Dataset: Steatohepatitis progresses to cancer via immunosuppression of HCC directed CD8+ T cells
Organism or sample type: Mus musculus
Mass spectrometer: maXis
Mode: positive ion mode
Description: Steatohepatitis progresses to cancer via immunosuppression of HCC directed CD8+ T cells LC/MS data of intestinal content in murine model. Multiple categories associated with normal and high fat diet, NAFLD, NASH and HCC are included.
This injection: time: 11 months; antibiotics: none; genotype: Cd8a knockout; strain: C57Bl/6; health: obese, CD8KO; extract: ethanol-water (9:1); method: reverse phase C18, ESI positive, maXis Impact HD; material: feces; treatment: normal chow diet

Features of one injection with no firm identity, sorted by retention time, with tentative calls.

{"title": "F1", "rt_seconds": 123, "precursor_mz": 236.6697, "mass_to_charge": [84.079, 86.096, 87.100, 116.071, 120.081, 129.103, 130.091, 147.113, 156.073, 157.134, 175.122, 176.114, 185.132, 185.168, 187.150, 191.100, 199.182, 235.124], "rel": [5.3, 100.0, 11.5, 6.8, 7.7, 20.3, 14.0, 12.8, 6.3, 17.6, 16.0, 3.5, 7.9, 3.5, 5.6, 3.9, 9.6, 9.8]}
No annotation.

{"title": "F2", "rt_seconds": 125, "precursor_mz": 286.1784, "mass_to_charge": [84.081, 86.096, 116.070, 120.081, 129.105, 134.097, 143.120, 147.112, 155.082, 156.082, 169.135, 175.118, 197.129, 215.110, 215.143, 232.145, 244.166, 286.177], "rel": [27.7, 71.2, 100.0, 63.8, 13.7, 20.3, 70.6, 15.8, 21.6, 14.5, 16.1, 23.5, 18.7, 14.4, 18.7, 17.7, 17.8, 48.0], "ann": ["C5H10N+", "C5H12N+", "C5H10NO2+", "C8H10N+", "", "C9H12N+", "C7H15N2O+", "C6H15N2O2+", "C7H11N2O2+", "C11H10N+", "C9H17N2O+", "", "C10H17N2O2+", "", "", "C13H18N3O+", "C11H22N3O3+", "C13H24N3O4+ precursor"]}
Ion C13H24N3O4+, likely [M+H]+ of C13H23N3O4; structure open.
Chance of each structure for C13H23N3O4 [M+H]+: CC(C)CC(N)C(=O)NCC(=O)N1CCCC1C(=O)O: 0.19; Ile-Gly-Pro, CCC(C)C(N)C(=O)NCC(=O)N1CCCC1C(=O)O: 0.09; Gly-Leu-Pro, CC(C)CC(NC(=O)CN)C(=O)N1CCCC1C(=O)O: 0.07; Gly-Ile-Pro, CCC(C)C(NC(=O)CN)C(=O)N1CCCC1C(=O)O: 0.05; Ala-Val-Pro, CC(N)C(=O)NC(C(=O)N1CCCC1C(=O)O)C(C)C: 0.04; not listed: 0.56

{"title": "F3", "rt_seconds": 128, "precursor_mz": 190.0524, "mass_to_charge": [90.041, 93.071, 120.084, 130.123, 141.017, 144.044, 148.035, 152.092, 152.118, 155.103, 162.057, 163.062, 165.054, 173.100, 174.093, 178.126, 182.112, 190.053], "rel": [3.9, 3.0, 3.1, 2.9, 3.5, 5.9, 5.0, 3.2, 3.4, 3.5, 100.0, 12.3, 4.2, 3.8, 4.5, 3.9, 3.9, 24.7], "ann": ["", "", "", "", "", "C9H6NO+", "", "", "", "", "C9H8NO2+", "", "", "", "", "", "", "C10H8NO3+ precursor"]}
Ion C10H8NO3+, likely [M+H]+ of C10H7NO3; structure open.
Chance of each structure for C10H7NO3 [M+H]+: Kynurenic acid, O=C(O)c1cc(=O)c2ccccc2[nH]1: 0.07; 8-hydroxy-2-quinolinecarboxylic acid, O=C(O)c1ccc2cccc(O)c2n1: 0.04; 2,8b-dihydro-1aH-oxireno[2,3-a][3]benzazepine-3,4-dione, O=C1NC2OC2c2ccccc2C1=O: 0.04; not listed: 0.85

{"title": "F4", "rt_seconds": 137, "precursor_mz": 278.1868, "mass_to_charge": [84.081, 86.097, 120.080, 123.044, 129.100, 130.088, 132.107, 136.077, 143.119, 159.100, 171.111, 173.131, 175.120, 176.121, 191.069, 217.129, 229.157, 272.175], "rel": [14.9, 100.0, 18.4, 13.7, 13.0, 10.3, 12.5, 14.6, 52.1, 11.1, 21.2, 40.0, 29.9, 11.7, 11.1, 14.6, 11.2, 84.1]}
Fragments with one fitting formula: 86.097 C5H12N+, 84.081 C5H10N+.

{"title": "F5", "rt_seconds": 142, "precursor_mz": 389.2387, "mass_to_charge": [86.096, 120.080, 129.103, 133.087, 143.120, 147.114, 157.135, 173.130, 175.120, 185.134, 216.090, 219.140, 240.092, 296.160, 300.115, 371.227, 387.214, 389.239], "rel": [100.0, 49.9, 43.1, 32.2, 26.2, 21.8, 29.8, 31.6, 22.4, 29.1, 55.0, 20.1, 22.4, 44.7, 30.9, 90.3, 42.3, 71.9], "ann": ["C5H12N+", "C8H10N+", "C6H13N2O+", "C6H13O3+", "C7H15N2O+", "C6H15N2O2+", "C8H17N2O+", "C8H17N2O2+", "C6H15N4O2+", "C14H17+", "C9H14NO5+", "C14H19O2+", "", "C14H22N3O4+", "", "C17H31N4O5+", "", "C17H33N4O6+ precursor"]}
Ion C17H33N4O6+, likely [M+H]+ of C17H32N4O6; structure open. This scan alone may not settle the call.

{"title": "F6", "rt_seconds": 144, "precursor_mz": 388.2565, "mass_to_charge": [86.097, 89.059, 104.054, 110.074, 120.081, 129.106, 132.103, 133.088, 143.116, 159.088, 173.130, 185.130, 201.126, 219.136, 371.229, 372.237, 386.246, 388.257], "rel": [67.3, 45.2, 18.8, 16.4, 33.4, 19.1, 24.6, 36.1, 18.6, 15.6, 20.3, 14.9, 17.5, 27.0, 100.0, 20.3, 22.8, 41.0], "ann": ["", "C4H9O2+", "", "", "", "", "", "C6H13O3+", "", "", "", "", "C14H17O+", "", "C16H35O9+", "", "", "C16H38NO9+ precursor"]}
Composition C16H38NO9+; not identified further. This scan alone may not settle the call.

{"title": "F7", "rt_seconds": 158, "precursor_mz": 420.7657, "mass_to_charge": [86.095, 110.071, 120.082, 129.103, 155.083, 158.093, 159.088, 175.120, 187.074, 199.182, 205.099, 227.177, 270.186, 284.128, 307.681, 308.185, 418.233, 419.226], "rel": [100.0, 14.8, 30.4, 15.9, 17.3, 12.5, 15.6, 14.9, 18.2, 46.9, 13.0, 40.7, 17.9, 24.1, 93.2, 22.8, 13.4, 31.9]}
Fragments with one fitting formula: 86.095 C5H12N+.

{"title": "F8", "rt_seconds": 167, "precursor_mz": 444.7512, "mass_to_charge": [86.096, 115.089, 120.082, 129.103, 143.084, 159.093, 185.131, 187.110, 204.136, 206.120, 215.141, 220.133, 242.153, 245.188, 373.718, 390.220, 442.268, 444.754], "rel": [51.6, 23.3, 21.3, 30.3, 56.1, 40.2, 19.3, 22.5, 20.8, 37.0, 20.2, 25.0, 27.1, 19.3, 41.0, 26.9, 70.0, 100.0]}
Fragments with one fitting formula: 120.082 C8H10N+, 115.089 C5H11N2O+, 86.096 C5H12N+.

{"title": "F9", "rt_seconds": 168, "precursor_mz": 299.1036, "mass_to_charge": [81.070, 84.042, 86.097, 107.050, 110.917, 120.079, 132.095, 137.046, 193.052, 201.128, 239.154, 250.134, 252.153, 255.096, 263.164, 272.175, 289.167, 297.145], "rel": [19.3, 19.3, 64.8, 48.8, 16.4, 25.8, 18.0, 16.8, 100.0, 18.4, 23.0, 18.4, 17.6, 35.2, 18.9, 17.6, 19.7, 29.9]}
Mass differences fit H3PO4 to 201.128. Fragments with one fitting formula: 86.097 C5H12N+.

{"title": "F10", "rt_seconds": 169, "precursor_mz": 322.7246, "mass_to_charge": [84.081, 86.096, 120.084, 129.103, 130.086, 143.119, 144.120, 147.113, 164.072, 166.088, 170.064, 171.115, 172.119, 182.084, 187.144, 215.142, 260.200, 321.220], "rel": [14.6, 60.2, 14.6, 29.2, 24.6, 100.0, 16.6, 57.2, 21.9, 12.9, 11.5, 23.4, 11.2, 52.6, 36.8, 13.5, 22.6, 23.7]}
Fragments with one fitting formula: 86.096 C5H12N+, 84.081 C5H10N+.

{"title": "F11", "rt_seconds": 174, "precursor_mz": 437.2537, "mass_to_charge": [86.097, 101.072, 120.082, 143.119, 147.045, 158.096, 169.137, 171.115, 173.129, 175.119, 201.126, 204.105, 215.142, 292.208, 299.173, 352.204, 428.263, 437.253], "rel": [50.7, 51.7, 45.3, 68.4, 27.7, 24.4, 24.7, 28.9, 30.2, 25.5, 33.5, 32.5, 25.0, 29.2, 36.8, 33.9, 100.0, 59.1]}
Fragments with one fitting formula: 101.072 C4H9N2O+, 86.097 C5H12N+.

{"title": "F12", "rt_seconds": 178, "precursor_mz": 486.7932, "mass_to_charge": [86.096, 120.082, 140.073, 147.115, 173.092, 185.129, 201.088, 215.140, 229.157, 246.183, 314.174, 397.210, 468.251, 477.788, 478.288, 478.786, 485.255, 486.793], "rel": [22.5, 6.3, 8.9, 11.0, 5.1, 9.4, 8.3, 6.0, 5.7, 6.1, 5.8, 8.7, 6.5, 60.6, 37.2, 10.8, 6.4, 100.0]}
Fragments with one fitting formula: 86.096 C5H12N+.

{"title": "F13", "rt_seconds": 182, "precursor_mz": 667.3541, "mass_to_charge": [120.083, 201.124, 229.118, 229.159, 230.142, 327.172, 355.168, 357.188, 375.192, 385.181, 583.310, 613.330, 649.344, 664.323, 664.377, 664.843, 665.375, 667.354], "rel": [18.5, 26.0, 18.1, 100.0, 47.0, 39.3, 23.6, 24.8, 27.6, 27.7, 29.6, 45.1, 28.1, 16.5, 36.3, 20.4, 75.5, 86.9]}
Mass differences fit H2O to 649.344.

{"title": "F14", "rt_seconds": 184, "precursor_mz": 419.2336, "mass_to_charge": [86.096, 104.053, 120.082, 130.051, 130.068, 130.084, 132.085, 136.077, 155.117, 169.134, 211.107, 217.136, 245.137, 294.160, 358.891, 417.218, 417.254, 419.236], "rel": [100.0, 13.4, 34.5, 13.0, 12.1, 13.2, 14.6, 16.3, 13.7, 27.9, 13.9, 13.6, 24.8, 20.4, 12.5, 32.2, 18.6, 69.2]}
Fragments with one fitting formula: 86.096 C5H12N+. Ranked ion formulas (unconfirmed): C18H35N4O5S+ (score 0.12, explains 91%).

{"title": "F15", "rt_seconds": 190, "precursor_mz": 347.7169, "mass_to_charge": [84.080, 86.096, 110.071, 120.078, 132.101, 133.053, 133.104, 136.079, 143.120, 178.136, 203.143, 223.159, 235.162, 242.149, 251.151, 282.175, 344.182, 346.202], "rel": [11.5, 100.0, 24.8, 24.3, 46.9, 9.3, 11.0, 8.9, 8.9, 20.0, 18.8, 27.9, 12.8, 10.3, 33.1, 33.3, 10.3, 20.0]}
Fragments with one fitting formula: 86.096 C5H12N+, 84.080 C5H10N+.

{"title": "F16", "rt_seconds": 192, "precursor_mz": 416.1738, "mass_to_charge": [86.096, 107.051, 118.087, 120.082, 129.102, 158.134, 179.037, 193.052, 199.181, 231.176, 245.190, 284.203, 285.204, 294.156, 299.094, 300.099, 301.101, 414.230], "rel": [16.2, 6.5, 5.0, 6.3, 6.9, 4.5, 10.3, 11.9, 6.7, 5.5, 4.9, 8.9, 4.7, 4.6, 100.0, 17.7, 4.8, 5.8], "ann": ["C5H12N+", "C7H7O+", "C5H12NO2+", "C8H10N+", "", "", "C9H7O4+", "C10H9O4+", "", "C16H23O+", "", "C19H26NO+", "", "", "C17H15O5+", "", "", ""]}
Best ion formula, uncertain: C22H26NO7+. This scan alone may not settle the call.

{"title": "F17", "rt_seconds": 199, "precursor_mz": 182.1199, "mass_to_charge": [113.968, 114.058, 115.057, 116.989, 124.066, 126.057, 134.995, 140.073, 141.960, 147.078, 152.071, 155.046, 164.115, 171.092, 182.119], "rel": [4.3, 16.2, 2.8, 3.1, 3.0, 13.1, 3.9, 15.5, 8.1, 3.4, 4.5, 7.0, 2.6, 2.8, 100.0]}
Composition C10H16NO2+; not identified further. This scan alone may not settle the call.

{"title": "F18", "rt_seconds": 201, "precursor_mz": 412.2267, "mass_to_charge": [86.096, 116.072, 120.082, 129.105, 143.116, 217.120, 217.137, 237.163, 247.141, 248.146, 284.200, 285.079, 297.079, 313.161, 410.168, 410.221, 410.265, 412.224], "rel": [49.4, 30.0, 100.0, 18.2, 19.2, 16.3, 20.1, 24.7, 28.8, 21.3, 34.8, 20.1, 27.1, 20.4, 26.9, 27.1, 51.6, 35.7], "ann": ["C5H12N+", "C5H10NO2+", "C8H10N+", "C6H13N2O+", "", "C9H17N2O4+", "C13H17N2O+", "", "", "C18H18N+", "", "", "", "", "", "", "", "C23H30N3O4+ precursor"]}
Ion C23H30N3O4+, likely [M+H]+ of C23H29N3O4; structure open. This scan alone may not settle the call.
Chance of each structure for C23H29N3O4 [M+H]+: Phe-Val-Phe, CC(C)C(NC(=O)C(N)Cc1ccccc1)C(=O)NC(Cc1ccccc1)C(=O)O: 0.13; Phe-Phe-Val, CC(C)C(NC(=O)C(Cc1ccccc1)NC(=O)C(N)Cc1ccccc1)C(=O)O: 0.07; Val-Phe-Phe, CC(C)C(N)C(=O)NC(Cc1ccccc1)C(=O)NC(Cc1ccccc1)C(=O)O: 0.03; not listed: 0.77

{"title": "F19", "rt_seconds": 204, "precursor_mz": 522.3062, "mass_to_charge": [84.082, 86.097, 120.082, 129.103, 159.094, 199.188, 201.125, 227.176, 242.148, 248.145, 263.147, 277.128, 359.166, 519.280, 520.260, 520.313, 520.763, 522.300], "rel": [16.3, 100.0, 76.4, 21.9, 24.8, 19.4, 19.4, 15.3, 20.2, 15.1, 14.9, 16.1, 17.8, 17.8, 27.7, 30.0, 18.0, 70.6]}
Fragments with one fitting formula: 86.097 C5H12N+, 84.082 C5H10N+.

{"title": "F20", "rt_seconds": 205, "precursor_mz": 397.1823, "mass_to_charge": [86.097, 120.083, 175.120, 176.108, 178.089, 188.108, 192.134, 216.140, 234.151, 235.154, 241.155, 251.124, 377.283, 379.306, 395.169, 395.211, 395.253, 395.292], "rel": [2.9, 2.2, 2.5, 4.6, 2.2, 2.7, 2.5, 4.9, 100.0, 9.9, 2.6, 2.5, 5.1, 2.8, 14.0, 4.5, 4.3, 20.0], "ann": ["", "", "", "C11H14NO+", "", "", "", "C14H18NO+", "", "", "", "", "", "", "", "", "", ""]}
Best ion formula, uncertain: C19H29N2O5S+. This scan alone may not settle the call.

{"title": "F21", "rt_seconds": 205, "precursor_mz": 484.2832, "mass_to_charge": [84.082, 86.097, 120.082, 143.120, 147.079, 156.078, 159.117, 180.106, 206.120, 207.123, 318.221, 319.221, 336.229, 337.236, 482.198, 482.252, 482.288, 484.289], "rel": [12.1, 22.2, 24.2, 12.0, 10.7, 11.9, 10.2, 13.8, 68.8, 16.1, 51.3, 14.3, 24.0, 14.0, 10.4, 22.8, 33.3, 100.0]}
Fragments with one fitting formula: 143.120 C7H15N2O+, 86.097 C5H12N+, 84.082 C5H10N+.

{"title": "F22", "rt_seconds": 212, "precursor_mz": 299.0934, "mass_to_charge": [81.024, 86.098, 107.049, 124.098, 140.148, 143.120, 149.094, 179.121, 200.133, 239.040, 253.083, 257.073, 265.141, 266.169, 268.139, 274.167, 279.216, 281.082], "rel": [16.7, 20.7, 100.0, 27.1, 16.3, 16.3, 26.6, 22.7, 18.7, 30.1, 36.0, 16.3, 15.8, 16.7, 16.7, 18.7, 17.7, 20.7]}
Mass differences fit H2O to 281.082. Fragments with one fitting formula: 86.098 C5H12N+.

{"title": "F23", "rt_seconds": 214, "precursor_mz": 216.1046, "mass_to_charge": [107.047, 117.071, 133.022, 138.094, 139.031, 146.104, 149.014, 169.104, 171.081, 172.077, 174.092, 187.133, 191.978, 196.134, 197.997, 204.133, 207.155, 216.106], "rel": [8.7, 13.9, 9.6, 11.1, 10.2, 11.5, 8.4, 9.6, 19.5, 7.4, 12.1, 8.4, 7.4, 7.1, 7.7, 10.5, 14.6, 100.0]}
Fragments with one fitting formula: 138.094 C8H12NO+, 117.071 C9H9+.

{"title": "F24", "rt_seconds": 219, "precursor_mz": 489.3083, "mass_to_charge": [84.081, 86.096, 120.081, 159.094, 199.182, 207.164, 217.143, 229.158, 233.169, 245.186, 261.161, 263.144, 329.184, 374.237, 486.240, 486.298, 487.342, 489.312], "rel": [19.4, 94.0, 85.6, 31.8, 26.0, 19.8, 20.6, 48.9, 34.5, 25.6, 59.8, 23.3, 17.9, 30.8, 39.7, 31.8, 42.4, 100.0], "ann": ["C5H10N+", "C5H12N+", "C8H10N+", "C10H11N2+", "C11H23N2O+", "", "", "", "C14H21N2O+", "C12H25N2O3+", "C15H21N2O2+", "C19H19O+", "C14H25N4O5+", "C22H32NO4+", "", "", "", "C26H41N4O5+ precursor"]}
Best ion formula, uncertain: C26H41N4O5+. This scan alone may not settle the call.

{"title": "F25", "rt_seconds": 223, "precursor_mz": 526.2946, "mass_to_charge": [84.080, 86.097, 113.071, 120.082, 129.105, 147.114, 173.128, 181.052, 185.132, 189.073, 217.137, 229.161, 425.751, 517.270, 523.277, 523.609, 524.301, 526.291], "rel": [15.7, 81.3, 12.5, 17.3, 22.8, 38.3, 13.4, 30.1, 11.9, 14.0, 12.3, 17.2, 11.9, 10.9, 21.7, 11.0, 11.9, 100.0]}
Fragments with one fitting formula: 129.105 C6H13N2O+, 86.097 C5H12N+, 84.080 C5H10N+.
